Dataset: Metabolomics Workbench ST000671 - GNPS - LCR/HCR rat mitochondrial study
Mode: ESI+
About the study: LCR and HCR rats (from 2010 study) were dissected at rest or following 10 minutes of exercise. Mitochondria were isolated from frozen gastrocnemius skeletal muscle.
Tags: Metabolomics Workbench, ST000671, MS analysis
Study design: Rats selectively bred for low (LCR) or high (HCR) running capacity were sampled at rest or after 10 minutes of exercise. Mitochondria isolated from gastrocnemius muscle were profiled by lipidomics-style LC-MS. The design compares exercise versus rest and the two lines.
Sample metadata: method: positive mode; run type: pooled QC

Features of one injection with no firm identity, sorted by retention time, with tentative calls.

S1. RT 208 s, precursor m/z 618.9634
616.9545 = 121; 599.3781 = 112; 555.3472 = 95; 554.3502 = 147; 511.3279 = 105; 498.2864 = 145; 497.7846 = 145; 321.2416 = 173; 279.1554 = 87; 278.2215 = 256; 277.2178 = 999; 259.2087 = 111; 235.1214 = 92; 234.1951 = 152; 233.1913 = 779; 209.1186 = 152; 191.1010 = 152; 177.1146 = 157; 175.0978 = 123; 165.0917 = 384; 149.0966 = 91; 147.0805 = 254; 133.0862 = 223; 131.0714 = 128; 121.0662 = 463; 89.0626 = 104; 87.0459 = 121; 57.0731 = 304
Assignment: Fragments with one fitting formula: 149.0966 C10H13O+. No formula scored well. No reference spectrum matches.

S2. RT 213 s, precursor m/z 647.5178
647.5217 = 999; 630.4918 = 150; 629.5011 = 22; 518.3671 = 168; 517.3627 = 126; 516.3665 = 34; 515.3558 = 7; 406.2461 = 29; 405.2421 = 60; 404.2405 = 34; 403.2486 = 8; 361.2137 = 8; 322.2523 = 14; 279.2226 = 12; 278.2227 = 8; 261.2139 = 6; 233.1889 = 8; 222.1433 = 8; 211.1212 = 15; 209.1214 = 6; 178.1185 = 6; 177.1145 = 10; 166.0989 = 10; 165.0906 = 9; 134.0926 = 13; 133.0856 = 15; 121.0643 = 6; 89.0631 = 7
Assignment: Neutral losses: NH3 to 630.4918. Tentative formulas, best first: C35H71N2O8+, score 0.76. The first would be C35H67NO8 as [M+NH4]+. Assuming C35H71N2O8+: main product ions: 630.4918 C35H68NO8+, 518.3671 C27H52NO8+, 322.2523 C23H32N+, 233.1889 C16H25O+, 165.0906 C10H13O2+. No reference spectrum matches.

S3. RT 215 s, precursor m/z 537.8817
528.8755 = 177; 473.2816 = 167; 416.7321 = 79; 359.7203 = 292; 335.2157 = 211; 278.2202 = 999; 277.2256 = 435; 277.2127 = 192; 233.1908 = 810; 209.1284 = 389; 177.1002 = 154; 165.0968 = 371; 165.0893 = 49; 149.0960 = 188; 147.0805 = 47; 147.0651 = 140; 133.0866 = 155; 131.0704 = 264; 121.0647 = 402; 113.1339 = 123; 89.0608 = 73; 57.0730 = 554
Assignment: Fragments with one fitting formula: 133.0866 C6H13O3+, 89.0608 C4H9O2+. No formula scored well. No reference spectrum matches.

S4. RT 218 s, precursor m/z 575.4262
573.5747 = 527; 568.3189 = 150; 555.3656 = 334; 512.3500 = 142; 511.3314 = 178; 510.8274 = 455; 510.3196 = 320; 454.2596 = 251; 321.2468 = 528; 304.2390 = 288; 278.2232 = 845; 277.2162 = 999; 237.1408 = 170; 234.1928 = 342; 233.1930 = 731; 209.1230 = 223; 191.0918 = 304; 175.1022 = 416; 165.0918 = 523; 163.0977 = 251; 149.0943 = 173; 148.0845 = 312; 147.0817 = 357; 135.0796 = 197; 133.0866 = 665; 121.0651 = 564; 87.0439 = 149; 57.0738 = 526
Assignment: Fragments with one fitting formula: 133.0866 C6H13O3+, 87.0439 C4H7O2+. No formula scored well. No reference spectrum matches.

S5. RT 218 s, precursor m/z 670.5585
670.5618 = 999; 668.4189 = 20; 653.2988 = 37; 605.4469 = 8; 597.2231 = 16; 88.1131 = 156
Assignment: Fragments with one fitting formula: 88.1131 C5H14N+. Tentative formulas, best first: C39H76NO7+, score 0.16. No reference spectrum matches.

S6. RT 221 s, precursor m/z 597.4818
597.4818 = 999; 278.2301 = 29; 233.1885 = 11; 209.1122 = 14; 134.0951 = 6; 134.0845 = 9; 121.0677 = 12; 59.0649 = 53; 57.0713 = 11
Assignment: Composition C34H65N2O6+; not identified further. This ion alone may not settle the call.

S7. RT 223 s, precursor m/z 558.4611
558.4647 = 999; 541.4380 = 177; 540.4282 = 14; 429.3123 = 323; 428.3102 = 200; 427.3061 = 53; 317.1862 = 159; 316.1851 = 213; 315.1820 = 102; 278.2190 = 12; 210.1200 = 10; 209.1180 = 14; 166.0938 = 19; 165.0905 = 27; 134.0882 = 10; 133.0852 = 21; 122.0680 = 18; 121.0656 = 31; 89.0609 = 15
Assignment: Tentative composition C32H62NO6+. The selected precursor is its M+2 isotope peak.

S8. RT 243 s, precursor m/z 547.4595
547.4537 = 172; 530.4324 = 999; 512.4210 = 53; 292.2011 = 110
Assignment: Neutral losses: NH3 to 530.4324. Tentative formulas, best first: C32H59N4O3+, score 0.47. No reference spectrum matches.

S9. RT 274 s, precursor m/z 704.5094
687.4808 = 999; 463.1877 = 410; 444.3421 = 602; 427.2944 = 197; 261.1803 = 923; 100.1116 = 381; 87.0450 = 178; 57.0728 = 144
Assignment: Fragments with one fitting formula: 100.1116 C6H14N+, 87.0450 C4H7O2+. Tentative formulas, best first: C33H76N3O8P2+, score 0.32. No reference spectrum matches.

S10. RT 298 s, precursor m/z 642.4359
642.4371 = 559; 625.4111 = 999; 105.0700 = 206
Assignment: Tentative composition C38H60NO7+. (p = 0.51).
Structure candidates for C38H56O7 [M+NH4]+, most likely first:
- CCCCCCCCCCCCCCCC(=O)OCC(O)C1OC(c2ccc(C)cc2)OC2COC(c3ccc(C)cc3)OC21 (in silico) 0.10
- something else 0.90
Assigned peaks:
- 105.0700 C8H9+
- 625.4111 C38H57O7+ (loss of NH3)
- 642.4371 C38H60NO7+ precursor

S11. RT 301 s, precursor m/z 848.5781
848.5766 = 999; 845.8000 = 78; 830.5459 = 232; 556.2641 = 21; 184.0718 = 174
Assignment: A weak lead: PC 38:4;O, C46H84NO9P, [M+Na]+. This ion alone may not settle the call. (p = 0.64)

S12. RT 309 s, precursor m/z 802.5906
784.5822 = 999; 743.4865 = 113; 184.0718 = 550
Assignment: A weak lead: PC 36:2;O, C44H84NO9P, [M+H]+. This scan alone may not settle the call. (p = 0.71).
Assigned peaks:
- 784.5822 C44H83NO8P+ (loss of H2O)

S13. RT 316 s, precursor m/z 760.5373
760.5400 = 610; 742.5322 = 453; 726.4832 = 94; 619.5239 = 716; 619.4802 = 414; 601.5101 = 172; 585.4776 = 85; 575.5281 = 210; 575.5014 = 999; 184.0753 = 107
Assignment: Neutral losses: H2O to 742.5322, C2H8NO4P to 619.5239. No formula scored well. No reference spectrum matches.

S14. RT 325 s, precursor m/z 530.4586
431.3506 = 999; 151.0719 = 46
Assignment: Tentative composition C34H60NO3+. This scan alone may not settle the call. (p = 0.83).
Assigned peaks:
- 431.3506 C28H47O3+ (loss of C6H13N)

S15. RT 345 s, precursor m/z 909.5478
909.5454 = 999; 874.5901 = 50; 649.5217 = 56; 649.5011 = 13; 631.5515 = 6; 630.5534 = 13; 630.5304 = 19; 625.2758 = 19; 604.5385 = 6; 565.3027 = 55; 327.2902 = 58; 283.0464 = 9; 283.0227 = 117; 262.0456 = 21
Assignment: Likely the lipid PI 38:4 (C47H83O13P, [M+Na]+). This ion alone may not settle the call. (p = 0.87).
Assigned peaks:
- 283.0464 C12H11O8+
- 327.2902 C20H39O3+
- 625.2758 C29H47NaO11P+
- 909.5454 C47H83NaO13P+ precursor

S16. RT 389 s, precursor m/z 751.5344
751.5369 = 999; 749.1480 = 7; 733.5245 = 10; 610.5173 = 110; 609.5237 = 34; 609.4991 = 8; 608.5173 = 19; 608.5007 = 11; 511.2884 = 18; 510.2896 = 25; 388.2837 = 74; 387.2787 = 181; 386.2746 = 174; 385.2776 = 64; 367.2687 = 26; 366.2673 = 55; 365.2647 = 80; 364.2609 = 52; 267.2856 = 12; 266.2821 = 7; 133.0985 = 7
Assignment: Neutral losses: C2H8NO4P to 610.5173. Tentative formulas, best first: C44H71N4O6+, score 0.09. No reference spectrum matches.

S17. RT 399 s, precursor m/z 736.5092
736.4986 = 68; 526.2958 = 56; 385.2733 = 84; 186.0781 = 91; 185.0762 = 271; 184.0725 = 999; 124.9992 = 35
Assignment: A weak lead: PC 30:1;O2, C38H74NO10P, [M+H]+. (p = 0.86).
Assigned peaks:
- 184.0725 C5H15NO4P+

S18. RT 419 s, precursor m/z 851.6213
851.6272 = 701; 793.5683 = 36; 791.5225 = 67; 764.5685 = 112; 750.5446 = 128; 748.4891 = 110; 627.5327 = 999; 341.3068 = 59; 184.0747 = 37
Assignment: Tentative composition C48H88N2O8P+. This ion alone may not settle the call.

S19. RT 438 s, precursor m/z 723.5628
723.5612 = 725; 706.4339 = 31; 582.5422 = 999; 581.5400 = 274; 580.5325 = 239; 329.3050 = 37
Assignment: Tentative formulas, best first: C38H80N2O8P+, score 0.25. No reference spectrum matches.
